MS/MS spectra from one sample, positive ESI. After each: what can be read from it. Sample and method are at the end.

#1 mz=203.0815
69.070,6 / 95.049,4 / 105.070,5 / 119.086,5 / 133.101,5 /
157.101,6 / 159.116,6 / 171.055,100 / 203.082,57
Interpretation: C11H11N2O2+; most likely C11H10N2O2 as [M+H]+. No structure assigned. Elutes at 11.3 min.
Annotated peaks: 95.049 C6H7O+ | 105.070 C8H9+ loss of C3H2N2O2 | 119.086 C9H11+ loss of C2N2O2 | 171.055 C10H7N2O+ loss of CH4O | 203.082 C11H11N2O2+ precursor

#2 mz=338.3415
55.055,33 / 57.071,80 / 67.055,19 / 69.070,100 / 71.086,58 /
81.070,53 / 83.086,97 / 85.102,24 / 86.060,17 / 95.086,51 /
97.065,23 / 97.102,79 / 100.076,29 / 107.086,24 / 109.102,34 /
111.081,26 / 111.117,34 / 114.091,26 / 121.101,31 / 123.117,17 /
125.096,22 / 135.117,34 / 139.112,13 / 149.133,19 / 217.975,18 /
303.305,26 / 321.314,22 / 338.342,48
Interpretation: C22H44NO+; most likely C22H43NO as [M+H]+. No structure assigned. Elutes at 11.0 min.
Annotated peaks: 55.055 C4H7+ | 57.071 C4H9+ | 67.055 C5H7+ | 69.070 C5H9+ | 71.086 C5H11+ | 81.070 C6H9+ | 83.086 C6H11+ | 85.102 C6H13+ | 86.060 C4H8NO+ | 95.086 C7H11+ | 97.065 C6H9O+ | 97.102 C7H13+ | 100.076 C5H10NO+ | 107.086 C8H11+ | 109.102 C8H13+ | 111.081 C7H11O+ | 111.117 C8H15+ | 114.091 C6H12NO+ | 121.101 C9H13+ | 123.117 C9H15+ | 125.096 C8H13O+ | 135.117 C10H15+ | 139.112 C9H15O+ | 149.133 C11H17+ | 303.305 C22H39+ loss of H2O + NH3 | 338.342 C22H44NO+ precursor

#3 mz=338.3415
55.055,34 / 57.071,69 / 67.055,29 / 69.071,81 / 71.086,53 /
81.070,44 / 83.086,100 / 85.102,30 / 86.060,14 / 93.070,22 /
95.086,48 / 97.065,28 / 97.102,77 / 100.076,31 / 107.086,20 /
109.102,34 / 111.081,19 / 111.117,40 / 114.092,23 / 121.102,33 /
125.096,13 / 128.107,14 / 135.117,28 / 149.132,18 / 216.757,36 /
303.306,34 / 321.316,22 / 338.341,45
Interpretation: C22H44NO+; most likely C22H43NO as [M+H]+. No structure assigned. Likely class: Fatty Acyls. Elutes at 11.8 min.
Annotated peaks: 55.055 C4H7+ | 57.071 C4H9+ | 67.055 C5H7+ | 69.071 C5H9+ | 71.086 C5H11+ | 81.070 C6H9+ | 83.086 C6H11+ | 85.102 C6H13+ | 86.060 C4H8NO+ | 93.070 C7H9+ | 95.086 C7H11+ | 97.065 C6H9O+ | 97.102 C7H13+ | 100.076 C5H10NO+ | 107.086 C8H11+ | 109.102 C8H13+ | 111.081 C7H11O+ | 111.117 C8H15+ | 114.092 C6H12NO+ | 121.102 C9H13+ | 125.096 C8H13O+ | 128.107 C7H14NO+ | 135.117 C10H15+ | 149.132 C11H17+ | 303.306 C22H39+ loss of H2O + NH3 | 321.316 C22H41O+ loss of NH3 | 338.341 C22H44NO+ precursor

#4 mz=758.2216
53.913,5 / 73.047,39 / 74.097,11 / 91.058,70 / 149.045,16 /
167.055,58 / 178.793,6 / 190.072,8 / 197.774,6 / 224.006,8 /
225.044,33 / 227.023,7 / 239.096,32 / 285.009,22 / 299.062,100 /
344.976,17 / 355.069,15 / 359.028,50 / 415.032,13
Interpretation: Likely siloxane background ion. Elutes at 11.6 min.

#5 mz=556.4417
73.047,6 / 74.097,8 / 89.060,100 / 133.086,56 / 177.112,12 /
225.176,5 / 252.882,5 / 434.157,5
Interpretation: [M+NH4]+ of C28H58O9; probably Octaethylene glycol monododecyl ether, CCCCCCCCCCCCOCCOCCOCCOCCOCCOCCOCCOCCO or a near isomer. Elutes at 12.0 min.
Candidates for C28H58O9 [M+NH4]+, with the chance of each: Octaethylene glycol monododecyl ether, CCCCCCCCCCCCOCCOCCOCCOCCOCCOCCOCCOCCO, p=0.71 | other, p=0.29
Annotated peaks: 89.060 C4H9O2+ | 133.086 C6H13O3+ | 177.112 C8H17O4+

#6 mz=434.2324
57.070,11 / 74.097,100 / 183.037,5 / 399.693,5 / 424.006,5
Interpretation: Tentative formulas, best first: C27H32NO4+ 0.65. If right, neutral C27H31NO4, [M+H]+. If C27H32NO4+: fragments: 74.097 C4H12N+, 57.070 C4H9+. Elutes at 11.7 min.

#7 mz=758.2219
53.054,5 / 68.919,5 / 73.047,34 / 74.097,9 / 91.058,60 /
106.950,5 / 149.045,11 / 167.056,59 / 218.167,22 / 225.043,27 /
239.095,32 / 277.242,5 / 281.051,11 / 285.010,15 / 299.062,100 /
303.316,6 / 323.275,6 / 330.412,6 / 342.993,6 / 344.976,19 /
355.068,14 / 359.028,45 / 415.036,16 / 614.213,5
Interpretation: Low-mass fragments fit 149.045 C5H9O5+, 74.097 C4H12N+. Elutes at 10.9 min.

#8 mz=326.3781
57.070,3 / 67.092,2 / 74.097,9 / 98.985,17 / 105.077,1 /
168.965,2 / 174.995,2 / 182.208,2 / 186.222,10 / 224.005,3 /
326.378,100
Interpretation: The ion is C22H48N+. Elutes at 10.6 min.

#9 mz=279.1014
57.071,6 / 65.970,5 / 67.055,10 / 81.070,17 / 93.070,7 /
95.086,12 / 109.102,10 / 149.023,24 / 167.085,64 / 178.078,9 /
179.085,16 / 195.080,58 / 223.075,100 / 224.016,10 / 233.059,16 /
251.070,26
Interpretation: C18H15O3+; most likely C18H14O3 as [M+H]+. No structure assigned. Elutes at 11.6 min.
Candidates, with the chance of each: 2-ethoxy-3-phenylnaphthalene-1,4-dione, CCOC1=C(c2ccccc2)C(=O)c2ccccc2C1=O as [M+H]+, p=0.49 | 2-ethoxy-6-phenylnaphthalene-1,4-dione, CCOC1=CC(=O)c2cc(-c3ccccc3)ccc2C1=O as [M+H]+, p=0.07 | ethyl 2-[3-(2-hydroxyphenyl)prop-2-enoyl]benzoate, CCOC(=O)c1ccccc1C(=O)C=Cc1ccccc1O as [M+H-H2O]+, p=0.04 | CCOC1=C(c2ccccc2)C(=O)C(=O)c2ccccc21 as [M+H]+ (in silico), p=0.03 | other, p=0.37
Annotated peaks: 67.055 C5H7+ | 81.070 C6H9+ | 93.070 C7H9+ | 149.023 C8H5O3+ | 167.085 C13H11+ | 179.085 C14H11+ | 223.075 C15H11O2+ loss of C3H4O | 233.059 C16H9O2+ loss of C2H6O | 251.070 C16H11O3+ loss of C2H4

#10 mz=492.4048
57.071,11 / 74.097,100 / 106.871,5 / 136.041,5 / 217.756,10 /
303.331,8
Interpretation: Tentative formulas, best first: C30H54NO4+ 0.56. If right, neutral C30H53NO4, [M+H]+. If C30H54NO4+: peaks explained: 74.097 C4H12N+, 57.071 C4H9+. Elutes at 11.4 min.

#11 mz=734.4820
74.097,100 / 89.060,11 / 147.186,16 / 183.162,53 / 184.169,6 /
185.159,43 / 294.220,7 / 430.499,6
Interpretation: Low-mass fragments fit 89.060 C4H9O2+, 74.097 C4H12N+. Elutes at 11.7 min.

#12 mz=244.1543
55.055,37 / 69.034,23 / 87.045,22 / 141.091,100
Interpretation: [M+NH4]+ of C12H18O4; probably Butane-1,4-diyl bis(2-methylprop-2-enoate), C=C(C)C(=O)OCCCCOC(=O)C(=C)C or a near isomer. Elutes at 11.2 min.
Candidates for C12H18O4 [M+NH4]+, with the chance of each: Butane-1,4-diyl bis(2-methylprop-2-enoate), C=C(C)C(=O)OCCCCOC(=O)C(=C)C, p=0.41 | 1,3-Butyleneglycol dimethacrylate, C=C(C)C(=O)OCCC(C)OC(=O)C(=C)C, p=0.27 | other, p=0.32
Annotated peaks: 55.055 C4H7+ | 69.034 C4H5O+ | 87.045 C4H7O2+ | 141.091 C8H13O2+

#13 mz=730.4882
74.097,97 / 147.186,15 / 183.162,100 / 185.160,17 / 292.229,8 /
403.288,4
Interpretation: Low-mass fragments fit 74.097 C4H12N+. Tentative formulas, best first: C42H68NO9+ 0.46. Elutes at 11.5 min.

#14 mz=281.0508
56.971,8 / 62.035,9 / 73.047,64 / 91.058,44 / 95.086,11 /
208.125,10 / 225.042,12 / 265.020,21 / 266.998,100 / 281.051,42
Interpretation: Likely siloxane background ion. Elutes at 11.9 min.

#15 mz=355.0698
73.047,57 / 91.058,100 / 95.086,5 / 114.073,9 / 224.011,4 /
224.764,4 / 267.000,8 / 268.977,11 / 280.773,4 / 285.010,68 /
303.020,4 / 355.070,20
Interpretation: Likely siloxane background ion. Elutes at 11.5 min.

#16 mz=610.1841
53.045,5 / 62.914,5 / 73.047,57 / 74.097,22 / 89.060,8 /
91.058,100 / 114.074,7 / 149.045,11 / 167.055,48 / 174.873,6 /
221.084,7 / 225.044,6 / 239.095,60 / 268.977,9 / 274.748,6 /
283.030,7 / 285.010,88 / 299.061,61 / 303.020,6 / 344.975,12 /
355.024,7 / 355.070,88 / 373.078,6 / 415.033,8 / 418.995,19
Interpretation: Likely siloxane background ion. Elutes at 10.7 min.

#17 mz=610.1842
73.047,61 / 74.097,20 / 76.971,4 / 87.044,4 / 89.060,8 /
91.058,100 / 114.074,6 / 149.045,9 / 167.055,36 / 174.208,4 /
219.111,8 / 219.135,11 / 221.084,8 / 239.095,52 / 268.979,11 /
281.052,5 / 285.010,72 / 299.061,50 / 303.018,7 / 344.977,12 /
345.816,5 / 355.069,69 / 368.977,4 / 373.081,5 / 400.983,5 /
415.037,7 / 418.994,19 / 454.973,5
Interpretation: Likely siloxane background ion. Elutes at 11.5 min.

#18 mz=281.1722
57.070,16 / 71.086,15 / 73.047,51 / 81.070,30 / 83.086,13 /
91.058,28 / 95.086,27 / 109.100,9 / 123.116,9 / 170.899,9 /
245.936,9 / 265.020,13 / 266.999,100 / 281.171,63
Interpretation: Tentative composition C14H26NaO4+. This spectrum alone may not be enough to confirm it. Elutes at 11.4 min.

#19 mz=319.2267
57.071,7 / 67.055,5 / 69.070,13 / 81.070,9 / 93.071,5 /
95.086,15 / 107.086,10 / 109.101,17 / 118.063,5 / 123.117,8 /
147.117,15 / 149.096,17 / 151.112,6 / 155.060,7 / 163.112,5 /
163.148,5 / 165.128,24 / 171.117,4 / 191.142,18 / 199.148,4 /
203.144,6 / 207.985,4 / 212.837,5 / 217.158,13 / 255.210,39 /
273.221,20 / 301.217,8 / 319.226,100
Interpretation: C20H31O3+; most likely C20H30O3 as [M+H]+. No structure assigned. Elutes at 11.7 min.
Candidates for C20H30O3 [M+H]+, with the chance of each: Isosteviol, CC12CCC3C(CCC4C(C)(C(=O)O)CCCC34C)(CC1=O)C2, p=0.35 | Steviol, C=C1CC23CCC4C(C)(C(=O)O)CCCC4(C)C2CCC1(O)C3, p=0.18 | C=CC1(C)CCC2C(=C(O)CC3C(C)(C(=O)O)CCCC23C)C1, p=0.09 | 7alpha-Hydroxykaur-16-en-19-oic acid, C=C1CC23CC1CCC2C1(C)CCCC(C)(C(=O)O)C1CC3O, p=0.04 | CC(C)C1=CC2=C(O)CC3C(C)(C(=O)O)CCCC3(C)C2CC1, p=0.04 | other, p=0.30
Annotated peaks: 57.071 C4H9+ | 67.055 C5H7+ | 69.070 C5H9+ | 81.070 C6H9+ | 93.071 C7H9+ | 95.086 C7H11+ | 107.086 C8H11+ | 109.101 C8H13+ | 123.117 C9H15+ | 147.117 C11H15+ | 149.096 C10H13O+ | 151.112 C10H15O+ | 163.112 C11H15O+ | 163.148 C12H19+ | 165.128 C11H17O+ | 171.117 C13H15+ | 199.148 C15H19+ | 203.144 C14H19O+ | 255.210 C19H27+ loss of CH2O2 + H2O | 301.217 C20H29O2+ loss of H2O | 319.226 C20H31O3+ precursor

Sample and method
Acquired on: Q Exactive HF
Run type: blank
Dataset: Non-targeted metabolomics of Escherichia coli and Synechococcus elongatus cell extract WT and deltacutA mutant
Tags: CutA, PII-like
